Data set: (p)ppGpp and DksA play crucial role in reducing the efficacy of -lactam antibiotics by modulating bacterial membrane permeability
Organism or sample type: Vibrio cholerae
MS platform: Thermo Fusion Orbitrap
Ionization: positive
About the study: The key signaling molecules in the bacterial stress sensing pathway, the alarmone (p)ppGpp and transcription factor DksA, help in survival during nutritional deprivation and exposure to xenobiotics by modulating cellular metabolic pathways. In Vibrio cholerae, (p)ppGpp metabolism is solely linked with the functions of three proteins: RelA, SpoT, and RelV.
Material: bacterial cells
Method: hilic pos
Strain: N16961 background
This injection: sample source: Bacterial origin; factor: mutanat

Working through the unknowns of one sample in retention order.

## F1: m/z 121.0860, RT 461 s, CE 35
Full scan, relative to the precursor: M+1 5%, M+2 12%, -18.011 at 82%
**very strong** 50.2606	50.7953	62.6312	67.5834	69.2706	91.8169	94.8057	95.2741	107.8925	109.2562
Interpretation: Tentative composition C5H13O3+. A better scan would help confirm this. Some main peaks are unassigned, so the spectrum may be mixed.

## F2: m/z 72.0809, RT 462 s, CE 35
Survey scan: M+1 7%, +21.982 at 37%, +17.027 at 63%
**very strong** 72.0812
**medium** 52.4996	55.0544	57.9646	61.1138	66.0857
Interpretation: Neutral losses: NH3 to 55.0544. Ion formula C4H10N+; adduct and structure open.

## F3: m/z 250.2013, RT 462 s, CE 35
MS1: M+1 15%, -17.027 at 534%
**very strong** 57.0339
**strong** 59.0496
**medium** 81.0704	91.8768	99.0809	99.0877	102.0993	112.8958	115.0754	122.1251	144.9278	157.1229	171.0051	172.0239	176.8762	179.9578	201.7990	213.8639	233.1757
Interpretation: Main product ions: 157.1229 C9H17O2+, 59.0496 C3H7O+, 57.0339 C3H5O+. Ion C12H28NO4+, likely [M+NH4]+ of C12H24O4; structure open. Estimated probability 0.77.
Ranked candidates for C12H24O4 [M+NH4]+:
- C=CCOCC(C)OCC(C)OCC(C)O 0.24
- 2-[2-(2-prop-2-enoxypropoxy)propoxy]propan-1-ol, C=CCOC(C)COC(C)COC(C)CO 0.10
- other 0.66

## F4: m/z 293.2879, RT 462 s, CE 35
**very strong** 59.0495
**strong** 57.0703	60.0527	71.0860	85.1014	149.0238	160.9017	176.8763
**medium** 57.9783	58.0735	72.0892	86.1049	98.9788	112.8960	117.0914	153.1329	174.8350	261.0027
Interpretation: Ion C16H38NO3+, likely [M+NH4]+ of C16H34O3; structure open. The selected precursor is its M+1 isotope peak. Estimated probability 0.89. The spectrum may be mixed.

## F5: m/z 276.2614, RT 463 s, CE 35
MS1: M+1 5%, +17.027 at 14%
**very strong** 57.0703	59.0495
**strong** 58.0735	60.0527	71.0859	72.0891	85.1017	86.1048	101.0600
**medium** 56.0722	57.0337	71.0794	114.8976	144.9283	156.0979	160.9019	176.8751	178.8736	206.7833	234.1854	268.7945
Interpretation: Ion C16H35O3+, likely [M+H]+ of C16H34O3; structure open. The selected precursor is its M+1 isotope peak. Estimated probability 0.92.

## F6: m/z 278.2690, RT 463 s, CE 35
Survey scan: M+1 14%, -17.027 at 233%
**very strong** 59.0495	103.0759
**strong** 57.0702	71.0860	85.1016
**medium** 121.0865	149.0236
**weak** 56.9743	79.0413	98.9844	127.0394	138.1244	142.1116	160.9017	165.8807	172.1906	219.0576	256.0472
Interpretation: Tentatively 1-[2-(2-methoxyethoxy)ethoxy]decane, CCCCCCCCCCOCCOCCOC or a related isomer (C15H32O3, [M+NH4]+). Likely class: Organooxygen compounds. Estimated probability 0.52.
Ranked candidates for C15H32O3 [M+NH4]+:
- 1-[2-(2-methoxyethoxy)ethoxy]decane, CCCCCCCCCCOCCOCCOC 0.52
- 2-(1-decoxypropan-2-yloxy)ethanol, CCCCCCCCCCOCC(C)OCCO 0.04
- other 0.44

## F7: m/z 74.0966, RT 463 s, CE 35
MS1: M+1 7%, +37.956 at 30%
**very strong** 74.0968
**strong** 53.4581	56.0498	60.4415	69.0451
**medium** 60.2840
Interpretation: Ion formula C4H12N+; adduct and structure open. A better scan would help confirm this.

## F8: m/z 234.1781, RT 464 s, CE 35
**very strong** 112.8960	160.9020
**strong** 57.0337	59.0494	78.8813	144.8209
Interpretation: Ion formula C12H25O4+; adduct and structure open. The selected precursor is its M+1 isotope peak. The spectrum may be mixed.
